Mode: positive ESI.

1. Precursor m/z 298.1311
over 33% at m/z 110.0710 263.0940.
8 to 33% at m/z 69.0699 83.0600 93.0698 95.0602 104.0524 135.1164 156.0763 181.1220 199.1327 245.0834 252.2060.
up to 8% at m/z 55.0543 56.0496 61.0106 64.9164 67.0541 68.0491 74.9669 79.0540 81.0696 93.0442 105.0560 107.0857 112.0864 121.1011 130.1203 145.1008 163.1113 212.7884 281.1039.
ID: Best ion formula, uncertain: C11H24NO6S+. This ion alone may not settle the call. Much of the strong signal is not assigned to this ion. Retention time: 238 s.

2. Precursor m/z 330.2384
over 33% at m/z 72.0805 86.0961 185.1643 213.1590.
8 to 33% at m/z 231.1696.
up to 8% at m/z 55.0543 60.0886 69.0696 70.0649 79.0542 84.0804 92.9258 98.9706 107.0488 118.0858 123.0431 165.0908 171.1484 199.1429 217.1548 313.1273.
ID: Tentatively Val-Val-Ile, CCC(C)C(NC(=O)C(NC(=O)C(N)C(C)C)C(C)C)C(=O)O or a related isomer (C16H31N3O4, [M+H]+). Retention time: 237 s.
Peak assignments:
55.0543 = C4H7+
70.0649 = C4H8N+
72.0805 = C4H10N+
86.0961 = C5H12N+
171.1484 = C9H19N2O+ loss of C7H13NO3
185.1643 = C10H21N2O+ loss of C6H11NO3
199.1429 = C10H19N2O2+ loss of C6H13NO2
213.1590 = C11H21N2O2+ loss of C5H11NO2
231.1696 = C11H23N2O3+ loss of C5H9NO
Ranked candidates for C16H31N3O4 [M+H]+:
Val-Val-Ile, CCC(C)C(NC(=O)C(NC(=O)C(N)C(C)C)C(C)C)C(=O)O (0.21)
Val-Ile-Val, CCC(C)C(NC(=O)C(N)C(C)C)C(=O)NC(C(=O)O)C(C)C (0.13)
other (0.66)

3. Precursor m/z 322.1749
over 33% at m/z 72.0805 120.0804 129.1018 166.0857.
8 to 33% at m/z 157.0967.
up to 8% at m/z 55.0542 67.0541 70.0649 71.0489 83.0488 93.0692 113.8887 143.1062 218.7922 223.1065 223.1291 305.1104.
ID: Tentatively Val-Gly-Phe, CC(C)C(N)C(=O)NCC(=O)NC(Cc1ccccc1)C(=O)O or a related isomer (C16H23N3O4, [M+H]+). Retention time: 238 s.
Peak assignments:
55.0542 = C4H7+
72.0805 = C4H10N+
120.0804 = C8H10N+
129.1018 = C6H13N2O+ loss of C10H11NO3
157.0967 = C7H13N2O2+ loss of C9H11NO2
166.0857 = C9H12NO2+ loss of C7H12N2O2
223.1065 = C11H15N2O3+ loss of C5H9NO
Ranked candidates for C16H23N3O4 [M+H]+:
Val-Gly-Phe, CC(C)C(N)C(=O)NCC(=O)NC(Cc1ccccc1)C(=O)O (0.68)
other (0.32)

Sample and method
Organism: Mus musculus
Acquired on: Q Exactive
Dataset: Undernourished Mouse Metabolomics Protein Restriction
